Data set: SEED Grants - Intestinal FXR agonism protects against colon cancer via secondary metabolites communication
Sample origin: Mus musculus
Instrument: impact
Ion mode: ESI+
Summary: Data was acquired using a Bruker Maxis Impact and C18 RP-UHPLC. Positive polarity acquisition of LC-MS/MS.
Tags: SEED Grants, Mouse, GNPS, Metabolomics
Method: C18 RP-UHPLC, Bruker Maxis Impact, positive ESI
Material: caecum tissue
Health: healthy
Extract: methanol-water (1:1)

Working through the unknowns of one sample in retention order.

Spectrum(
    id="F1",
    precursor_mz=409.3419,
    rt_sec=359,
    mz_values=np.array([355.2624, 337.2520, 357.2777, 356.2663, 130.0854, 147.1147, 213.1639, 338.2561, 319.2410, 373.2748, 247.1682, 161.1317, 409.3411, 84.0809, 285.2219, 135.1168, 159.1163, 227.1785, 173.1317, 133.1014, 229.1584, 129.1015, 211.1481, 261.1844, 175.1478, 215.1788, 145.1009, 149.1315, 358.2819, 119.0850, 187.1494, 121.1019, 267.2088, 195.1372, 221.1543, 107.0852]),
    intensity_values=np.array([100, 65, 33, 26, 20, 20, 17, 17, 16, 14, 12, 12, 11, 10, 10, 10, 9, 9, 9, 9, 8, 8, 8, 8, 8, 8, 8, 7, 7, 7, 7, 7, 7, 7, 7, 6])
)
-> Ion formula C24H45N2O3+; adduct and structure open. This scan alone may not settle the call. Much of the strong signal is not assigned to this ion.

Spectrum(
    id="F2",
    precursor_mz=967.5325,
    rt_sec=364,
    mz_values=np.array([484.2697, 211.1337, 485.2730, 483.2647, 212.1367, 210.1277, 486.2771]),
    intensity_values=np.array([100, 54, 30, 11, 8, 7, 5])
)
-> Tentatively the lipid LPS 15:0 (C21H42NO9P, [2M+H]+). This ion alone may not settle the call. Confidence 0.57.
Fragment ions: 210.1277: C15H16N+; 211.1337: C12H19O3+

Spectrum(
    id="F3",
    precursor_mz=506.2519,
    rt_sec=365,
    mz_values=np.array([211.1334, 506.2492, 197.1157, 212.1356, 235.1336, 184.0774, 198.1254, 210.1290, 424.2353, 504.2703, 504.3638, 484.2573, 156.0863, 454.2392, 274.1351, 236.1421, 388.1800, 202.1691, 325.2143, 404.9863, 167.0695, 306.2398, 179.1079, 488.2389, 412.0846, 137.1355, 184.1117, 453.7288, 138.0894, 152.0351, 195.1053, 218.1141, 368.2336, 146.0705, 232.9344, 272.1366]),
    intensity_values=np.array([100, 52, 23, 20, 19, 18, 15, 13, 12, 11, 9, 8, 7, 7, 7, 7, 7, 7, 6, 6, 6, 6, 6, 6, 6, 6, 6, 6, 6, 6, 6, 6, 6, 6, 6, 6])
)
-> Candidate ion formulas, none certain: C22H40N3O8S+ 0.10.

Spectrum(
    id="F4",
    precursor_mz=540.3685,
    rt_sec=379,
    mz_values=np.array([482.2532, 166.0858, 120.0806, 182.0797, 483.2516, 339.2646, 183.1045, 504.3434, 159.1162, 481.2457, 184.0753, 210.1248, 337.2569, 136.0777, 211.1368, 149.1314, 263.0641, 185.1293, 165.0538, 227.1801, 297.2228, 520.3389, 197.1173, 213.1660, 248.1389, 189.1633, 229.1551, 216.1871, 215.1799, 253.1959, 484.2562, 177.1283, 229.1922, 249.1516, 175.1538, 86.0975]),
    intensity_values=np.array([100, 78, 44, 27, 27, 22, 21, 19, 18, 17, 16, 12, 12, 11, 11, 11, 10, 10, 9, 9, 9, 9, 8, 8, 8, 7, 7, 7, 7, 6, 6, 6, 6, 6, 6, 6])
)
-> Ion formula C33H50NO5+; adduct and structure open. Class: Steroids and steroid derivatives. Confidence 0.97.
Fragment ions: 86.0975: C5H12N+; 120.0806: C8H10N+; 149.1314: C11H17+; 159.1162: C12H15+; 165.0538: C9H9O3+; 166.0858: C9H12NO2+; 177.1283: C12H17O+; 182.0797: C9H12NO3+; 184.0753: C12H10NO+; 189.1633: C14H21+; 197.1173: C11H17O3+; 215.1799: C16H23+; 227.1801: C17H23+; 253.1959: C19H25+; 297.2228: C21H29O+; 504.3434: C33H46NO3+

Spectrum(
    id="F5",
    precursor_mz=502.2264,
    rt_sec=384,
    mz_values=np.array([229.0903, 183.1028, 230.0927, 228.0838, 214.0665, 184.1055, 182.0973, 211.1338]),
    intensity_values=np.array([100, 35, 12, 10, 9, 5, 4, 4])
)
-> Candidate ion formulas, none certain: C21H37NNaO11+ 0.08.

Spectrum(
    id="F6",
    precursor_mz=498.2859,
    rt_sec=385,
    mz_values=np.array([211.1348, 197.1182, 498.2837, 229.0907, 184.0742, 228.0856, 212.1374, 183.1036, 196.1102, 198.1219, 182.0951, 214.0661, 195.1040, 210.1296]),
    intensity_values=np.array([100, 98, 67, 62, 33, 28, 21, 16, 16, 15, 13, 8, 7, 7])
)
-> Tentatively the lipid LPS 16:0 (C22H44NO9P, [M+H]+). This scan alone may not settle the call. Confidence 0.52.
Fragment ions: 197.1182: C11H17O3+; 228.0856: C10H14NO5+; 498.2837: C22H45NO9P+ precursor

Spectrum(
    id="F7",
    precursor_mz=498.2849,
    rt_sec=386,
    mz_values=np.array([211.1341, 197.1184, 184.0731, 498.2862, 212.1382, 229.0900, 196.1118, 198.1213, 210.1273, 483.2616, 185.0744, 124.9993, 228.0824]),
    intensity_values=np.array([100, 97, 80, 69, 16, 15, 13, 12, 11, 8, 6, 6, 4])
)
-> Tentatively the lipid LPS 16:0 (C22H44NO9P, [M+H]+). This scan alone may not settle the call. Confidence 0.56.
Fragment ions: 124.9993: C2H6O4P+; 184.0731: C5H15NO4P+; 196.1118: C14H14N+; 197.1184: C11H17O3+; 210.1273: C15H16N+; 211.1341: C12H19O3+; 498.2862: C22H45NO9P+ precursor

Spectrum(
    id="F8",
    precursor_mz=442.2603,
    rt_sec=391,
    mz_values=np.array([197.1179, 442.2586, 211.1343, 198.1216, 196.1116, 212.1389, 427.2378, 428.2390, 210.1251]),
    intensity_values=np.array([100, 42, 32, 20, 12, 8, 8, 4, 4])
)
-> Candidate ion formulas, none certain: C26H36NO5+ 0.48.

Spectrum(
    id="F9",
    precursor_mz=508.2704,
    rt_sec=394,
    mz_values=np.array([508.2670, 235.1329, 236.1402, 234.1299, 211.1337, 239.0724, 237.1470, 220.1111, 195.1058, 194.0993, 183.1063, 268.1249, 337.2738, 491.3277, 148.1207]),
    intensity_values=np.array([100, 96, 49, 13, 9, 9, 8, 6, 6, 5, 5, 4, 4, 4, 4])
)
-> Candidate ion formulas, none certain: C25H43NNaO6S+ 0.09.

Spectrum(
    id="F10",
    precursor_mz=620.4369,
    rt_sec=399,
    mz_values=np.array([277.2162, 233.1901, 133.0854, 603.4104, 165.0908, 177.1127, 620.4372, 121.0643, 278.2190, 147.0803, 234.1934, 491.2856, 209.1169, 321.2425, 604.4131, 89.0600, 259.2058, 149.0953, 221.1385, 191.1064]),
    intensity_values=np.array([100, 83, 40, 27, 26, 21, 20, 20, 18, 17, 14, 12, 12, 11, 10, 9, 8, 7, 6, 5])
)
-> [M+NH4]+ of C32H58O10; best candidate, uncertain: Igepal CA, CC(C)(C)CC(C)(C)c1ccc(OCCOCCOCCOCCOCCOCCOCCOCCOCCO)cc1. Class: Benzene and substituted derivatives. Confidence 0.57.
Fragment ions: 89.0600: C4H9O2+; 121.0643: C8H9O+; 133.0854: C6H13O3+; 147.0803: C10H11O+; 149.0953: C10H13O+; 165.0908: C10H13O2+; 177.1127: C8H17O4+; 191.1064: C12H15O2+; 209.1169: C12H17O3+; 221.1385: C10H21O5+; 233.1901: C16H25O+; 259.2058: C18H27O+; 277.2162: C18H29O2+; 321.2425: C20H33O3+; 491.2856: C24H43O10+; 603.4104: C32H59O10+; 620.4372: C32H62NO10+ precursor
Structure candidates for C32H58O10 [M+NH4]+, most likely first: 0.57 Igepal CA, CC(C)(C)CC(C)(C)c1ccc(OCCOCCOCCOCCOCCOCCOCCOCCOCCO)cc1; 0.13 CCCCCCCCc1ccc(OCCOCCOCCOCCOCCOCCOCCOCCOCCO)cc1; 0.30 other

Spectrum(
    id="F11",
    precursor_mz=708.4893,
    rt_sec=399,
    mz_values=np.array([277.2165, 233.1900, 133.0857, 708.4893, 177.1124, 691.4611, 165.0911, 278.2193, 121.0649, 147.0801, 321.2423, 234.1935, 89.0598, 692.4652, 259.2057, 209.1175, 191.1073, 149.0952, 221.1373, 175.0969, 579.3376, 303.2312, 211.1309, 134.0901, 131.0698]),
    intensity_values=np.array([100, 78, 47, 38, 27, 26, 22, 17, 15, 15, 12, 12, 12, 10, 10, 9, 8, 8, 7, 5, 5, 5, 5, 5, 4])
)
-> Ion C36H70NO12+, likely [M+NH4]+ of C36H66O12; structure open. Confidence 0.88.
Fragment ions: 89.0598: C4H9O2+; 121.0649: C8H9O+; 131.0698: C6H11O3+; 133.0857: C6H13O3+; 147.0801: C10H11O+; 149.0952: C10H13O+; 165.0911: C10H13O2+; 175.0969: C8H15O4+; 177.1124: C8H17O4+; 191.1073: C12H15O2+; 209.1175: C12H17O3+; 211.1309: C12H19O3+; 221.1373: C10H21O5+; 233.1900: C16H25O+; 259.2057: C18H27O+; 277.2165: C18H29O2+; 303.2312: C20H31O2+; 321.2423: C20H33O3+; 579.3376: C28H51O12+; 691.4611: C36H67O12+; 708.4893: C36H70NO12+ precursor
Structure candidates for C36H66O12 [M+NH4]+, most likely first: 0.44 Octoxynol-11, CC(C)(C)CC(C)(C)c1ccc(OCCOCCOCCOCCOCCOCCOCCOCCOCCOCCOCCO)cc1; 0.20 CCCCCCCCc1ccc(OCCOCCOCCOCCOCCOCCOCCOCCOCCOCCOCCO)cc1; 0.36 other

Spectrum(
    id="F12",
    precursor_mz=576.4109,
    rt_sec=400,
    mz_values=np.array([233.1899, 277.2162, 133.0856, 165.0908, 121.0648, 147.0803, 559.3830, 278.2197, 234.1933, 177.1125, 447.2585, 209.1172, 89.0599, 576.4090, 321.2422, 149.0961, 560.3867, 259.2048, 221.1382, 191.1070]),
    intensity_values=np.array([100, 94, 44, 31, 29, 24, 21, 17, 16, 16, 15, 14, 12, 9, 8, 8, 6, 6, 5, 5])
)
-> [M+NH4]+ of C30H54O9; best candidate, uncertain: Anapoe-X-114, CC(C)(C)CC(C)(C)c1ccc(OCCOCCOCCOCCOCCOCCOCCOCCO)cc1. Class: Benzene and substituted derivatives. Confidence 0.59.
Fragment ions: 89.0599: C4H9O2+; 121.0648: C8H9O+; 133.0856: C6H13O3+; 147.0803: C10H11O+; 149.0961: C10H13O+; 165.0908: C10H13O2+; 177.1125: C8H17O4+; 191.1070: C12H15O2+; 209.1172: C12H17O3+; 221.1382: C10H21O5+; 233.1899: C16H25O+; 259.2048: C18H27O+; 277.2162: C18H29O2+; 447.2585: C22H39O9+; 559.3830: C30H55O9+; 576.4090: C30H58NO9+ precursor
Structure candidates for C30H54O9 [M+NH4]+, most likely first: 0.59 Anapoe-X-114, CC(C)(C)CC(C)(C)c1ccc(OCCOCCOCCOCCOCCOCCOCCOCCO)cc1; 0.41 other

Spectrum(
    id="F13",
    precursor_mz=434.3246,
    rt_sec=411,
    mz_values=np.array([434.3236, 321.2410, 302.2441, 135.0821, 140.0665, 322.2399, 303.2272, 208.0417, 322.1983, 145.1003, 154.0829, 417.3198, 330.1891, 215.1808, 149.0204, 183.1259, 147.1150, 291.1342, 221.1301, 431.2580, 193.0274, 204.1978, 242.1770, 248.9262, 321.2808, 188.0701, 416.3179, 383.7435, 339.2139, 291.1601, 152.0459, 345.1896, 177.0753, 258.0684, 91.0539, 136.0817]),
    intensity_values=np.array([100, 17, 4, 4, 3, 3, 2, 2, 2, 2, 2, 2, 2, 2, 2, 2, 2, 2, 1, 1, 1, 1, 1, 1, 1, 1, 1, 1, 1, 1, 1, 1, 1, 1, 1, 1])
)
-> Ion C24H45NNaO4+, likely [M+Na]+ of C24H45NO4; structure open. This ion alone may not settle the call. Confidence 0.76.
Fragment ions: 91.0539: C7H7+; 145.1003: C11H13+; 149.0204: C6H6NaO3+; 154.0829: C6H13NNaO2+; 215.1808: C16H23+; 302.2441: C18H33NNaO+; 303.2272: C18H32NaO2+; 321.2808: C21H37O2+; 322.1983: C16H29NNaO4+; 322.2399: C19H32NO3+; 434.3236: C24H45NNaO4+ precursor

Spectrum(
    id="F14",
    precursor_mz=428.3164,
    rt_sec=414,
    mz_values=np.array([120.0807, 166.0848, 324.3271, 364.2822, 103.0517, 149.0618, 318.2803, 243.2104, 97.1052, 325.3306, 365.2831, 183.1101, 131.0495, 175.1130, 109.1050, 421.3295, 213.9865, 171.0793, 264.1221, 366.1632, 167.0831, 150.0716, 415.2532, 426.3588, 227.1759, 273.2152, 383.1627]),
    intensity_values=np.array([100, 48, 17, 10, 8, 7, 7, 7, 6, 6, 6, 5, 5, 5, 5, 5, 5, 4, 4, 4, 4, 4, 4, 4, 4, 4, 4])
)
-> Likely the lipid FA 18:2 amide of phenylalanine (C27H41NO3, [M+H]+). Confidence 0.76.
Fragment ions: 120.0807: C8H10N+; 131.0495: C9H7O+; 166.0848: C9H12NO2+; 171.0793: C12H11O+; 243.2104: C18H27+; 318.2803: C21H36NO+; 364.2822: C22H38NO3+; 365.2831: C26H37O+

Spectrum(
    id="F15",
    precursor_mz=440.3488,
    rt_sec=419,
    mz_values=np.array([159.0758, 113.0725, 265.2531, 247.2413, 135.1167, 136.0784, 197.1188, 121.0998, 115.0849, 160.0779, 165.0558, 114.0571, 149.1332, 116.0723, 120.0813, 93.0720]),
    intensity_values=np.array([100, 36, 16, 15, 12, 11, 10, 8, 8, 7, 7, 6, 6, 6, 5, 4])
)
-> Tentatively the lipid FA 18:1 amide of citrulline (C24H45N3O4, [M+H]+). Confidence 0.58.
Fragment ions: 120.0813: C8H10N+; 121.0998: C9H13+; 135.1167: C10H15+; 149.1332: C11H17+; 159.0758: C6H11N2O3+; 165.0558: C9H9O3+; 247.2413: C18H31+; 265.2531: C18H33O+

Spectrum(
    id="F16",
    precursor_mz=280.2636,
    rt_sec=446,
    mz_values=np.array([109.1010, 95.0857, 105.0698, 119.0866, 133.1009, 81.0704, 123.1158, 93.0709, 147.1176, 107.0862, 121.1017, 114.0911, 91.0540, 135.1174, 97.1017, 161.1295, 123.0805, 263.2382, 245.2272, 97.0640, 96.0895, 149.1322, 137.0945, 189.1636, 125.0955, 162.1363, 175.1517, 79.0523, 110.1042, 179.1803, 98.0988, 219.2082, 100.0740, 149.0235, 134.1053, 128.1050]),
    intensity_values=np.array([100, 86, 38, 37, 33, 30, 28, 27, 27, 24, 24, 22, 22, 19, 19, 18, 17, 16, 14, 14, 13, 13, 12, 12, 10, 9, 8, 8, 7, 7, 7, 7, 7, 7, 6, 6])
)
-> Likely the lipid FA 18:2 amide (C18H33NO, [M+H]+). Confidence 0.76.
Fragment ions: 81.0704: C6H9+; 91.0540: C7H7+; 93.0709: C7H9+; 95.0857: C7H11+; 97.0640: C6H9O+; 97.1017: C7H13+; 105.0698: C8H9+; 107.0862: C8H11+; 109.1010: C8H13+; 114.0911: C6H12NO+; 119.0866: C9H11+; 121.1017: C9H13+; 123.0805: C8H11O+; 123.1158: C9H15+; 125.0955: C8H13O+; 133.1009: C10H13+; 135.1174: C10H15+; 147.1176: C11H15+; 149.1322: C11H17+; 179.1803: C13H23+; 245.2272: C18H29+; 263.2382: C18H31O+
